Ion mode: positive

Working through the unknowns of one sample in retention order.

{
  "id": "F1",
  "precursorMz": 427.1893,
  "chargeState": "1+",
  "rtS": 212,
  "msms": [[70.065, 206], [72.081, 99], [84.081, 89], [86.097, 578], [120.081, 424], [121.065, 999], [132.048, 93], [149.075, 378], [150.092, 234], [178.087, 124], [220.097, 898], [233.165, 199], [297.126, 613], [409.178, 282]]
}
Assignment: Likely formula C20H30N2O6S ([M+H]+, ion C20H31N2O6S+). This scan alone may not settle the call. Confidence 0.89.
Annotated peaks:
- 409.178: C20H29N2O5S+ loss of H2O
- 297.126: C14H21N2O3S+
- 233.165: C14H21N2O+
- 220.097: C12H14NO3+
- 178.087: C10H12NO2+
- 150.092: C9H12NO+
- 149.075: C5H13N2OS+
- 132.048: C5H10NOS+
- 121.065: C8H9O+
- 120.081: C8H10N+
- 86.097: C5H12N+
- 84.081: C5H10N+
- 72.081: C4H10N+
- 70.065: C4H8N+

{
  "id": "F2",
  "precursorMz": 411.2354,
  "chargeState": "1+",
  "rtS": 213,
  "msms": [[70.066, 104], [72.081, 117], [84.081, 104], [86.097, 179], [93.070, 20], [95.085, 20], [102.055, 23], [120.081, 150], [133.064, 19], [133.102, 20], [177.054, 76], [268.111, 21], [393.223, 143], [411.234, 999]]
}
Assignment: By mass alone: 120.081 C8H10N+, 102.055 C4H8NO2+, 95.085 C7H11+, 93.070 C7H9+, 86.097 C5H12N+, 84.081 C5H10N+, 72.081 C4H10N+, 70.066 C4H8N+. Ranked ion formulas (unconfirmed): C17H35N2O9+, score 0.16. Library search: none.

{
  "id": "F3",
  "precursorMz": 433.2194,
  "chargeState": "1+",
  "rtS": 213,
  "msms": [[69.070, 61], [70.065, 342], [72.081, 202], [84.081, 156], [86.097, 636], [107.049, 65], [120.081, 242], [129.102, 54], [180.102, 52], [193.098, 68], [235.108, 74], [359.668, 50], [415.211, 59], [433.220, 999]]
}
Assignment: By mass alone: 129.102 C6H13N2O+, 120.081 C8H10N+, 107.049 C7H7O+, 86.097 C5H12N+, 84.081 C5H10N+, 72.081 C4H10N+, 70.065 C4H8N+, 69.070 C5H9+. Ranked ion formulas (unconfirmed): C19H33N2O9+, score 0.29; C20H29N6O5+, score 0.14. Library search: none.

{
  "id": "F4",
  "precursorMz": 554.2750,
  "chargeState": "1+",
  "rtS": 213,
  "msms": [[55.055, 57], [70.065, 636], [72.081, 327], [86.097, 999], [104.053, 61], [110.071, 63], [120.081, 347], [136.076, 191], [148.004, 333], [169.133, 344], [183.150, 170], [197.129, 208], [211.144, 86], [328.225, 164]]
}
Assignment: Likely formula C26H45NO8S ([M+Na]+, ion C26H45NNaO8S+). Another ion of the same compound would help confirm this. Confidence 0.76.
Annotated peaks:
- 328.225: C19H31NNaO2+
- 136.076: C8H10NO+
- 120.081: C8H10N+
- 104.053: C4H10NS+
- 86.097: C5H12N+
- 72.081: C4H10N+
- 70.065: C4H8N+
- 55.055: C4H7+

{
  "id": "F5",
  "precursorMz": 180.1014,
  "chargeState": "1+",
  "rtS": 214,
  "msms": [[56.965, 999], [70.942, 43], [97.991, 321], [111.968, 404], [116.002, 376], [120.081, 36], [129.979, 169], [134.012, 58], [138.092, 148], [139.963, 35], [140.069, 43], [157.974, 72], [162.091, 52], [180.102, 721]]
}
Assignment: Tentative composition C10H14NO2+. This scan alone may not settle the call. Some main peaks are unassigned, so the spectrum may be mixed.

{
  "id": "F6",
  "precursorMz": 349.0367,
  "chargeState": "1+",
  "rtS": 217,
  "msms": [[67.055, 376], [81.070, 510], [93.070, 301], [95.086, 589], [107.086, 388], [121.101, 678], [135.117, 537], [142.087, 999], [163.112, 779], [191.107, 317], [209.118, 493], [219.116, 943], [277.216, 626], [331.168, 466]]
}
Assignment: The ion is C12H14KN4O4S+. Another ion of the same compound would help confirm this.

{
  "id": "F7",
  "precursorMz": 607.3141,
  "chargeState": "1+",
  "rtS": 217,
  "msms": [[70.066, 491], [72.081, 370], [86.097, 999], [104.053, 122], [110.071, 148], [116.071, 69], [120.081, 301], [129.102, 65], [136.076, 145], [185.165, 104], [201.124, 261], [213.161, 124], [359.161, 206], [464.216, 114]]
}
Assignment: Likely formula C33H42N4O7 ([M+H]+, ion C33H43N4O7+). Class: Tetrapyrroles and derivatives. This scan alone may not settle the call. Confidence 0.81.
Annotated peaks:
- 464.216: C26H30N3O5+
- 359.161: C19H23N2O5+
- 213.161: C11H21N2O2+
- 201.124: C9H17N2O3+
- 185.165: C10H21N2O+
- 136.076: C8H10NO+
- 129.102: C6H13N2O+
- 120.081: C8H10N+
- 116.071: C5H10NO2+
- 110.071: C5H8N3+
- 86.097: C5H12N+
- 72.081: C4H10N+
- 70.066: C4H8N+

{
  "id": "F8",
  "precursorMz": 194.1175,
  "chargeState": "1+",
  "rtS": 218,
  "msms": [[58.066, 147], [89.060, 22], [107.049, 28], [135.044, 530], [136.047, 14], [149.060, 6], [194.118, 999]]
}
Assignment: [M]+ of C11H16NO2; best candidate, uncertain: (4-carboxyphenyl)methyl-trimethylazanium, C[N+](C)(C)Cc1ccc(C(=O)O)cc1. Confidence 0.58.
Candidates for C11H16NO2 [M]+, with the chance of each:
- (4-carboxyphenyl)methyl-trimethylazanium, C[N+](C)(C)Cc1ccc(C(=O)O)cc1, p=0.58
- (3-carboxyphenyl)methyl-trimethylazanium, C[N+](C)(C)Cc1cccc(C(=O)O)c1, p=0.06
- none of these, p=0.36
Annotated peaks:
- 194.118: C11H16NO2+ (precursor)
- 135.044: C8H7O2+ loss of C3H9N
- 107.049: C7H7O+ loss of C4H9NO
- 58.066: C3H8N+

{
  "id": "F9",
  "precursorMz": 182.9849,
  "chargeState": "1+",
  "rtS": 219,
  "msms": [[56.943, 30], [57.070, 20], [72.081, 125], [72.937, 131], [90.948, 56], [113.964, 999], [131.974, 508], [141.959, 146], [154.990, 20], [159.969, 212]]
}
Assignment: Likely inorganic or metal-containing ion. Confidence 0.80.

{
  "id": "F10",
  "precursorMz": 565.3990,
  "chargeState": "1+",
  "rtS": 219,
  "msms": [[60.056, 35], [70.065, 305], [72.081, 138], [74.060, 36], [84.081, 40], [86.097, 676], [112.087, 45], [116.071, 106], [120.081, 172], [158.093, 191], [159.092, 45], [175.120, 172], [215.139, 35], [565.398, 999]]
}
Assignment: Tentatively Arg-CA, CC(CCC(=O)NC(CCCNC(=N)N)C(=O)O)C1CCC2C3C(O)CC4CC(O)CCC4(C)C3CC(O)C12C or a related isomer (C30H52N4O6, [M+H]+). Class: Steroids and steroid derivatives. This scan alone may not settle the call. Confidence 0.55.
Annotated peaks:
- 565.398: C30H53N4O6+ (precursor)
- 215.139: C10H19N2O3+
- 175.120: C6H15N4O2+
- 159.092: C10H11N2+
- 158.093: C6H12N3O2+
- 120.081: C8H10N+
- 116.071: C5H10NO2+
- 112.087: C5H10N3+
- 86.097: C5H12N+
- 84.081: C5H10N+
- 74.060: C3H8NO+
- 72.081: C4H10N+
- 70.065: C4H8N+

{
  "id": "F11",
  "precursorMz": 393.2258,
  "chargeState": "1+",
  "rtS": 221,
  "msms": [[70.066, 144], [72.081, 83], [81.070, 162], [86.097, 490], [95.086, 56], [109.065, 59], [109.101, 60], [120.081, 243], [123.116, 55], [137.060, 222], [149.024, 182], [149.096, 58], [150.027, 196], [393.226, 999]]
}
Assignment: By mass alone: 149.096 C10H13O+, 123.116 C9H15+, 120.081 C8H10N+, 109.101 C8H13+, 95.086 C7H11+, 86.097 C5H12N+, 81.070 C6H9+, 72.081 C4H10N+, 70.066 C4H8N+. Formula: undetermined. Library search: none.

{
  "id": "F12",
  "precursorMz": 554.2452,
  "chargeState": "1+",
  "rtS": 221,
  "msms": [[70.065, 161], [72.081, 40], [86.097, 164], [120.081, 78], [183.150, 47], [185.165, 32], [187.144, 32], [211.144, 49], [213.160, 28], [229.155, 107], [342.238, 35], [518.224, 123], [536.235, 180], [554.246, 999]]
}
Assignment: Neutral losses: H2O to 536.235, 2 H2O to 518.224. By mass alone: 120.081 C8H10N+, 86.097 C5H12N+, 72.081 C4H10N+, 70.065 C4H8N+. Formula: undetermined. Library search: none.

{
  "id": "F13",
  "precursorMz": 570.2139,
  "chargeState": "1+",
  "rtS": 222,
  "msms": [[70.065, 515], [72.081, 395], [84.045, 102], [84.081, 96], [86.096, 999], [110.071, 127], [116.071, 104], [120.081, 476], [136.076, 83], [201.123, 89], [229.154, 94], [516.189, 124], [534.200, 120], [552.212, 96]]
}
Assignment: By mass alone: 136.076 C8H10NO+, 120.081 C8H10N+, 116.071 C5H10NO2+, 110.071 C5H8N3+, 86.096 C5H12N+, 84.081 C5H10N+, 84.045 C4H6NO+, 72.081 C4H10N+, 70.065 C4H8N+. Formula: undetermined. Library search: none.

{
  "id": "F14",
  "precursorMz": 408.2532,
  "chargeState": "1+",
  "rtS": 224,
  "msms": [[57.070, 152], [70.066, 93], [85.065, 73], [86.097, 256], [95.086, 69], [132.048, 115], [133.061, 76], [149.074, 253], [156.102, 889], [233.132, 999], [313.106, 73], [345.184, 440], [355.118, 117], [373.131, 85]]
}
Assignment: Ranked ion formulas (unconfirmed): C26H34NO3+, score 0.72. Assuming C26H34NO3+: peaks explained: 345.184 C24H25O2+, 233.132 C18H17+, 156.102 C8H14NO2+, 95.086 C7H11+, 86.097 C5H12N+, 85.065 C5H9O+, 70.066 C4H8N+, 57.070 C4H9+. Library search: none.

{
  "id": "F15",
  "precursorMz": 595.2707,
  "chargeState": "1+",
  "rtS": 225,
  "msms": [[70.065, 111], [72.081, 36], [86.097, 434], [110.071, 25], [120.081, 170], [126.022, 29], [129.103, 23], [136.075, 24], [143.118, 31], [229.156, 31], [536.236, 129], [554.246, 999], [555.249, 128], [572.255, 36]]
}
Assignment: By mass alone: 120.081 C8H10N+, 86.097 C5H12N+, 70.065 C4H8N+. Formula: undetermined. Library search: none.
